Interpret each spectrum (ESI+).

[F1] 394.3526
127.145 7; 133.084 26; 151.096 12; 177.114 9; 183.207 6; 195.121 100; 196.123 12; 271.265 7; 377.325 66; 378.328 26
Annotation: Ion C21H48NO5+, likely [M+NH4]+ of C21H44O5; structure open. It comes off at 415 s.
Structure candidates for C21H44O5 [M+NH4]+, most likely first: 2-[2-[2-(2-tridecoxyethoxy)ethoxy]ethoxy]ethanol, CCCCCCCCCCCCCOCCOCCOCCOCCO 24%; 2-[2-[2-[2-(11-methyldodecoxy)ethoxy]ethoxy]ethoxy]ethanol, CC(C)CCCCCCCCCCOCCOCCOCCOCCO 3%; not listed 73%
Peak assignments: 151.096 = C6H15O4+; 195.121 = C8H19O5+; 377.325 = C21H45O5+

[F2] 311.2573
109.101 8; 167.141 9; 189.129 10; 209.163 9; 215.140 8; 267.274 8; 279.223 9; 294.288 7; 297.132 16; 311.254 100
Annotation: Tentative composition C19H35O3+. A better scan would help confirm this. It comes off at 417 s.

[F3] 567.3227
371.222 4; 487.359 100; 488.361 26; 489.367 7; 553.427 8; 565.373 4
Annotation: [M+Na]+ of C25H52O10S; a weak lead is CCCCCCCCCCCCCOCCOCCOCCOCCOCCOCCOS(=O)(=O)O or something close to it. Likely class: Organic sulfuric acids and derivatives. It comes off at 419 s.
Structure candidates for C25H52O10S [M+Na]+, most likely first: CCCCCCCCCCCCCOCCOCCOCCOCCOCCOCCOS(=O)(=O)O 61%; not listed 39%
Peak assignments: 487.359 = C25H52NaO7+

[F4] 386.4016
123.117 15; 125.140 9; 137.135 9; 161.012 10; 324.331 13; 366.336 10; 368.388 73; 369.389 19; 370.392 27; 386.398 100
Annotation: Tentative composition C24H52NO2+. A better scan would help confirm this. It comes off at 426 s.

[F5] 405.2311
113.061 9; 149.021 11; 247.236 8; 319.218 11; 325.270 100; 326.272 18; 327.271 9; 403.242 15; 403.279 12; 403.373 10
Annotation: Ion C18H38NaO6S+, likely [M+Na]+ of C18H38O6S; structure open. A better scan would help confirm this. It comes off at 428 s.
Structure candidates for C18H38O6S [M+Na]+, most likely first: 2-(2-tetradecoxyethoxy)ethyl hydrogen sulfate, CCCCCCCCCCCCCCOCCOCCOS(=O)(=O)O 35%; not listed 65%
Peak assignments: 113.061 = C6H9O2+; 325.270 = C18H38NaO3+

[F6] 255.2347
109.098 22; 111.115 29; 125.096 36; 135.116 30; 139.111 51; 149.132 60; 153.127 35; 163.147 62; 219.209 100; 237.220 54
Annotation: Tentative composition C16H31O2+. It comes off at 431 s.
Peak assignments: 111.115 = C8H15+; 125.096 = C8H13O+; 135.116 = C10H15+; 139.111 = C9H15O+; 153.127 = C10H17O+; 219.209 = C16H27+; 237.220 = C16H29O+

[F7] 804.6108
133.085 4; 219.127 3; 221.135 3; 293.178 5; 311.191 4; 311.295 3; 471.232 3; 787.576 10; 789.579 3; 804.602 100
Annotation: Tentative composition C40H86NO14+. Likely class: Organooxygen compounds. A better scan would help confirm this. It comes off at 432 s.
Peak assignments: 133.085 = C6H13O3+; 221.135 = C10H21O5+; 311.295 = C20H39O2+; 787.576 = C40H83O14+; 804.602 = precursor

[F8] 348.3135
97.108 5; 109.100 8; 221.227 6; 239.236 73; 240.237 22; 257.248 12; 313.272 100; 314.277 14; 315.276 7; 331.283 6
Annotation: Tentatively the lipid MG 16:0 (C19H38O4, [M+NH4]+). It comes off at 432 s.
Peak assignments: 109.100 = C8H13+; 221.227 = C16H29+; 239.236 = C16H31O+; 257.248 = C16H33O2+; 313.272 = C19H37O3+; 331.283 = C19H39O4+

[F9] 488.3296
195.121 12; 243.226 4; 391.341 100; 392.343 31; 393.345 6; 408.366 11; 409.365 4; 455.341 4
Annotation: [M+NH4]+ of C22H46O8S; a weak lead is CCCCCCCCCCCCCCOCCOCCOCCOCCOS(=O)(=O)O or something close to it. Likely class: Organic sulfuric acids and derivatives. It comes off at 439 s.
Structure candidates for C22H46O8S [M+NH4]+, most likely first: CCCCCCCCCCCCCCOCCOCCOCCOCCOS(=O)(=O)O 59%; not listed 41%
Peak assignments: 391.341 = C22H47O5+

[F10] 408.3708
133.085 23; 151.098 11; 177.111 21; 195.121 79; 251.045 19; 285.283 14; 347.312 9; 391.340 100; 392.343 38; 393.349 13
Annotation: [M+NH4]+ of C22H46O5; a weak lead is 2-[2-[2-(2-tetradecoxyethoxy)ethoxy]ethoxy]ethanol, CCCCCCCCCCCCCCOCCOCCOCCOCCO or something close to it. Likely class: Organooxygen compounds. It comes off at 444 s.
Structure candidates for C22H46O5 [M+NH4]+, most likely first: 2-[2-[2-(2-tetradecoxyethoxy)ethoxy]ethoxy]ethanol, CCCCCCCCCCCCCCOCCOCCOCCOCCO 57%; not listed 43%
Peak assignments: 195.121 = C8H19O5+; 347.312 = C20H43O4+; 391.340 = C22H47O5+

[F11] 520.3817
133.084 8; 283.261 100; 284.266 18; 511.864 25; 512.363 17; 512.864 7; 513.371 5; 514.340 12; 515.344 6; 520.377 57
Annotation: Tentative composition C25H55NNaO8+. This ion alone may not settle the call. It comes off at 444 s.
Peak assignments: 133.084 = C6H13O3+; 283.261 = C18H35O2+; 520.377 = precursor

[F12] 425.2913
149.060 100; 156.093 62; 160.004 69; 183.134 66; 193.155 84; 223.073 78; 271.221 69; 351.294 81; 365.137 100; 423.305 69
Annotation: Tentative composition C22H42NaO6+. This ion alone may not settle the call. It comes off at 446 s.

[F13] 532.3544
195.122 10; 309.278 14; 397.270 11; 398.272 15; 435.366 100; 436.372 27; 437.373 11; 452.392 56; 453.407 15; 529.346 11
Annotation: Tentative composition C24H54NO9S+. A better scan would help confirm this. It comes off at 449 s.

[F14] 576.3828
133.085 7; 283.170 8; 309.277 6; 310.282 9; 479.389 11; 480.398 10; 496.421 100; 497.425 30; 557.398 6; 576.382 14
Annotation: Tentative composition C26H58NO10S+. This ion alone may not settle the call. It comes off at 449 s.

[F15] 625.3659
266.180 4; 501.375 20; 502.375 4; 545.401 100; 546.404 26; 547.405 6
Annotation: [M+Na]+ of C28H58O11S; a weak lead is CCCCCCCCCCCCCCOCCOCCOCCOCCOCCOCCOCCOS(=O)(=O)O or something close to it. Likely class: Organic sulfuric acids and derivatives. It comes off at 451 s.
Structure candidates for C28H58O11S [M+Na]+, most likely first: CCCCCCCCCCCCCCOCCOCCOCCOCCOCCOCCOCCOS(=O)(=O)O 63%; not listed 37%
Peak assignments: 501.375 = C26H54NaO7+; 545.401 = C28H58NaO8+

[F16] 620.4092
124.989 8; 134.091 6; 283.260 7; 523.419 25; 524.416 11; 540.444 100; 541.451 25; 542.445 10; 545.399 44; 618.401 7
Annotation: Tentative composition C28H62NO11S+. This ion alone may not settle the call. It comes off at 451 s.

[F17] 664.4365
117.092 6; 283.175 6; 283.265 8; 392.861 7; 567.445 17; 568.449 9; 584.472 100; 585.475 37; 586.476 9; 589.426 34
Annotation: Tentative composition C30H66NO12S+. It comes off at 453 s.

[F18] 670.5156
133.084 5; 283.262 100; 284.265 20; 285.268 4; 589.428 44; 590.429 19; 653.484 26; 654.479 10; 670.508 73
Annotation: [M+NH4]+ of C34H68O11; a weak lead is CCCCCCCCCCCCCCCC(=O)OCCOCCOCCOCCOCCOCCOCCOCCOCCO or something close to it. A better scan would help confirm this. It comes off at 454 s.
Structure candidates for C34H68O11 [M+NH4]+, most likely first: CCCCCCCCCCCCCCCC(=O)OCCOCCOCCOCCOCCOCCOCCOCCOCCO 52%; not listed 48%
Peak assignments: 133.084 = C6H13O3+; 283.262 = C18H35O2+; 589.428 = C32H61O9+; 653.484 = C34H69O11+; 654.479 = C33H68NO11+; 670.508 = precursor

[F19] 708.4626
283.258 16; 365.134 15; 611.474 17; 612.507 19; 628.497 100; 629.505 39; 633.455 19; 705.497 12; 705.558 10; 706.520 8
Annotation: Tentative composition C34H71KNO11+. This ion alone may not settle the call. It comes off at 454 s.

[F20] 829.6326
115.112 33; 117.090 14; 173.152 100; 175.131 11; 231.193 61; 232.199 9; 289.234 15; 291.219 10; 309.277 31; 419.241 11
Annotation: Ion C43H89O14+, likely [M+H]+ of C43H88O14; structure open. Likely class: Organooxygen compounds. It comes off at 456 s.
Structure candidates for C43H88O14 [M+H]+, most likely first: CCCCOC(C)COC(C)COC(C)COC(C)COC(C)COC(C)COC(C)COC(C)COC(C)COC(C)COC(C)COC(C)COC(C)CO 18%; CCCCOCC(C)OCC(C)OCC(C)OCC(C)OCC(C)OCC(C)OCC(C)OCC(C)OCC(C)OCC(C)OCC(C)OCC(C)OCC(C)O (in silico) 8%; CCCCOCCCOCCCOCCCOCCCOCCCOCCCOCCCOCCCOCCCOCCCOCCCOCCCOCCCO 5%; not listed 69%
Peak assignments: 115.112 = C7H15O+; 117.090 = C6H13O2+; 173.152 = C10H21O2+; 175.131 = C9H19O3+; 231.193 = C13H27O3+; 289.234 = C16H33O4+; 309.277 = C20H37O2+; 419.241 = C24H35O6+

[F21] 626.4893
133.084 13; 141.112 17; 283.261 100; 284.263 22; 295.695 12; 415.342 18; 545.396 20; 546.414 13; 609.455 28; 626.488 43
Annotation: [M+NH4]+ of C32H64O10; a weak lead is CCCCCCCCCCCCCCCC(=O)OCCOCCOCCOCCOCCOCCOCCOCCO or something close to it. A better scan would help confirm this. It comes off at 457 s.
Structure candidates for C32H64O10 [M+NH4]+, most likely first: CCCCCCCCCCCCCCCC(=O)OCCOCCOCCOCCOCCOCCOCCOCCO 51%; not listed 49%
Peak assignments: 133.084 = C6H13O3+; 283.261 = C18H35O2+; 545.396 = C30H57O8+; 609.455 = C32H65O10+

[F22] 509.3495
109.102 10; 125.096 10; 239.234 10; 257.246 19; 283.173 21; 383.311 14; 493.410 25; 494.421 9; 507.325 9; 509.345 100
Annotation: Tentative composition C27H50NaO7+. This ion alone may not settle the call. It comes off at 459 s.
Peak assignments: 109.102 = C8H13+; 125.096 = C8H13O+; 239.234 = C16H31O+; 257.246 = C16H33O2+; 283.173 = C12H27O7+; 509.345 = precursor

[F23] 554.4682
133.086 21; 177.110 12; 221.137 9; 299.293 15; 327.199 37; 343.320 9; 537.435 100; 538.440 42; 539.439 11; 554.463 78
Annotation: [M+NH4]+ of C29H60O8; a weak lead is CCCCCCCCCCCCCCCOCCOCCOCCOCCOCCOCCOCCO or something close to it. It comes off at 459 s.
Structure candidates for C29H60O8 [M+NH4]+, most likely first: CCCCCCCCCCCCCCCOCCOCCOCCOCCOCCOCCOCCO 63%; not listed 37%
Peak assignments: 299.293 = C19H39O2+; 327.199 = C14H31O8+; 537.435 = C29H61O8+; 554.463 = precursor

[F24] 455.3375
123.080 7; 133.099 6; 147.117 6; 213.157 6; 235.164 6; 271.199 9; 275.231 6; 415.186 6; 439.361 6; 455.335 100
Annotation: Tentative composition C24H48NaO6+. This ion alone may not settle the call. It comes off at 460 s.
Peak assignments: 123.080 = C8H11O+; 147.117 = C11H15+; 235.164 = C13H24NaO2+; 275.231 = C17H32NaO+; 455.335 = precursor

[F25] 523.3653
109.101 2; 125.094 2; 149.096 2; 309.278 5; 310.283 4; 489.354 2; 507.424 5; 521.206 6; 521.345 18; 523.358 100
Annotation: Tentative composition C28H52NaO7+. This ion alone may not settle the call. It comes off at 466 s.

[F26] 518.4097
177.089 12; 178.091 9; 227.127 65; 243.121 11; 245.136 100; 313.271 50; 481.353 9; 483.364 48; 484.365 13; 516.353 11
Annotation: Tentative composition C28H56NO7+. It comes off at 467 s.
Peak assignments: 177.089 = C11H13O2+; 227.127 = C12H19O4+; 243.121 = C12H19O5+; 245.136 = C12H21O5+; 313.271 = C19H37O3+; 483.364 = C28H51O6+

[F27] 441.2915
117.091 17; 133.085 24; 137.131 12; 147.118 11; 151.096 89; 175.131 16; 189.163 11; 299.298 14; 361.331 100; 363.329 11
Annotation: Ion C21H45O7S+, likely [M+H]+ of C21H44O7S; structure open. A better scan would help confirm this. It comes off at 470 s.
Structure candidates for C21H44O7S [M+H]+, most likely first: 2-[2-(2-pentadecoxyethoxy)ethoxy]ethyl hydrogen sulfate, CCCCCCCCCCCCCCCOCCOCCOCCOS(=O)(=O)O 44%; not listed 56%
Peak assignments: 117.091 = C6H13O2+; 133.085 = C6H13O3+; 137.131 = C10H17+; 151.096 = C6H15O4+; 175.131 = C9H19O3+; 189.163 = C14H21+; 361.331 = C21H45O4+

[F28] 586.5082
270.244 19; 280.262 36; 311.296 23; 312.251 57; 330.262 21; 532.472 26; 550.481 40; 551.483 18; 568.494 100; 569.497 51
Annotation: Tentatively the lipid Cer 34:1;O5 (C34H67NO6, [M+H]+). It comes off at 471 s.
Peak assignments: 270.244 = C16H32NO2+; 280.262 = C18H34NO+; 311.296 = C20H39O2+; 312.251 = C18H34NO3+; 330.262 = C18H36NO4+; 532.472 = C34H62NO3+; 550.481 = C34H64NO4+; 568.494 = C34H66NO5+

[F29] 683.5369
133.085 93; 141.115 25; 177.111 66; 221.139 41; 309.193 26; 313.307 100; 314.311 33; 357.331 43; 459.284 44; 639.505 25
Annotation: Tentative composition C36H75O11+. It comes off at 473 s.
Structure candidates for C36H74O11 [M+H]+, most likely first: CCCCCCCCCCCCCCCCOCCOCCOCCOCCOCCOCCOCCOCCOCCOCCO 39%; not listed 61%
Peak assignments: 133.085 = C6H13O3+; 177.111 = C8H17O4+; 221.139 = C10H21O5+; 313.307 = C20H41O2+; 357.331 = C22H45O3+; 639.505 = C34H71O10+

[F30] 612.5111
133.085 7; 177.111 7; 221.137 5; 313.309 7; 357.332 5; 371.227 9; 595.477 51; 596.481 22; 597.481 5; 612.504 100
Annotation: [M+NH4]+ of C32H66O9; a weak lead is CCCCCCCCCCCCCCCCOCCOCCOCCOCCOCCOCCOCCOCCO or something close to it. Likely class: Organooxygen compounds. It comes off at 475 s.
Structure candidates for C32H66O9 [M+NH4]+, most likely first: CCCCCCCCCCCCCCCCOCCOCCOCCOCCOCCOCCOCCOCCO 56%; not listed 44%
Peak assignments: 313.309 = C20H41O2+; 371.227 = C16H35O9+; 595.477 = C32H67O9+; 612.504 = precursor

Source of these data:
Source: Homo sapiens
Acquired on: maXis
Material: skin swab
Title: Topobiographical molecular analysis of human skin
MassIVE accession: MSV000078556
